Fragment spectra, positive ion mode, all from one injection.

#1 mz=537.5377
135.116 3
151.150 3
247.245 4
265.251 8
281.297 23
282.281 100 C18H36NO+
283.284 19
284.291 4
297.278 3
299.307 37 C18H39N2O+
300.309 9
301.313 3
311.300 3
537.538 24 precursor
Tentatively N-[2-(hexadecanoylamino)ethyl]hexadecanamide, CCCCCCCCCCCCCCCC(=O)NCCNC(=O)CCCCCCCCCCCCCCC or a related isomer (C34H68N2O2, [M+H]+). Likely class: Fatty Acyls. This scan alone may not settle the call. Estimated probability 0.63. Elutes at 508 s.
Chance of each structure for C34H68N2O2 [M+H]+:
N-[2-(hexadecanoylamino)ethyl]hexadecanamide, CCCCCCCCCCCCCCCC(=O)NCCNC(=O)CCCCCCCCCCCCCCC (0.63)
something else (0.37)

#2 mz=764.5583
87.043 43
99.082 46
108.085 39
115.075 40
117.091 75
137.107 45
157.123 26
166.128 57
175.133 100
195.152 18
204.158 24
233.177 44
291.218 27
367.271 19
By mass alone: 157.123 C9H17O2+, 137.107 C8H13N2+. Elutes at 508 s.

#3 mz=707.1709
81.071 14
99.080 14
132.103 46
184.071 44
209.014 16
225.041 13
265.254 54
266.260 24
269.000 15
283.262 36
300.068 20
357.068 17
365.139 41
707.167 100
By mass alone: 132.103 C6H14NO2+. Elutes at 508 s.

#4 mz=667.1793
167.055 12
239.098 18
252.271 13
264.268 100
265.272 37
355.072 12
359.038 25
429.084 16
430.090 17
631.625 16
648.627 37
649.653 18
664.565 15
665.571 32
Likely siloxane background ion. This scan alone may not settle the call. Estimated probability 0.93. Elutes at 509 s.

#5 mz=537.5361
85.102 2
121.103 2
153.124 2
247.244 5 C18H31+
265.251 8
281.297 28
282.281 100 C18H36NO+
283.282 23
284.277 3
299.308 40
300.312 8
310.321 2
311.294 8 C20H39O2+
537.538 24 precursor
Tentatively N-[2-(hexadecanoylamino)ethyl]hexadecanamide, CCCCCCCCCCCCCCCC(=O)NCCNC(=O)CCCCCCCCCCCCCCC or a related isomer (C34H68N2O2, [M+H]+). Likely class: Fatty Acyls. This scan alone may not settle the call. Estimated probability 0.63. Elutes at 509 s.
Chance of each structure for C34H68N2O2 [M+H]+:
N-[2-(hexadecanoylamino)ethyl]hexadecanamide, CCCCCCCCCCCCCCCC(=O)NCCNC(=O)CCCCCCCCCCCCCCC (0.63)
something else (0.37)

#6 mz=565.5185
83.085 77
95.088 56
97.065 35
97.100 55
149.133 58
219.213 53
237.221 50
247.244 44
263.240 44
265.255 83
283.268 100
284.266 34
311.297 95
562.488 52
Tentative composition C36H69O4+. Elutes at 509 s.

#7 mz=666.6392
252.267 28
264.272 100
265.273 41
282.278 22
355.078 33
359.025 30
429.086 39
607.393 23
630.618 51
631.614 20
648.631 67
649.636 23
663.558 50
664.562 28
Composition C42H84NO4+; not identified further. Much of the strong signal is not assigned to this ion. Elutes at 509 s.

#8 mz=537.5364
97.064 2
97.101 3
109.100 2
125.137 2
135.118 2
247.241 3
265.255 6
281.296 23 C18H37N2+
282.280 100 C18H36NO+
283.284 17
299.308 23
300.315 8
311.296 5 C20H39O2+
537.538 19 precursor
Tentatively N-[2-(hexadecanoylamino)ethyl]hexadecanamide, CCCCCCCCCCCCCCCC(=O)NCCNC(=O)CCCCCCCCCCCCCCC or a related isomer (C34H68N2O2, [M+H]+). Likely class: Fatty Acyls. Estimated probability 0.67. Elutes at 510 s.
Chance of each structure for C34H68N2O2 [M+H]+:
N-[2-(hexadecanoylamino)ethyl]hexadecanamide, CCCCCCCCCCCCCCCC(=O)NCCNC(=O)CCCCCCCCCCCCCCC (0.67)
something else (0.33)

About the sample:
Source: Homo sapiens
Instrument: maXis
Sample: extract: 90% ethanol; treatment: antibiotic use: <1 week; cesarean delivery: No; clinical group: rotavirus vaccine responder; material: stool
Project: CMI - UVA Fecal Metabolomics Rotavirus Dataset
Tags: CMI, GNPS, Fecal, Metabolomics
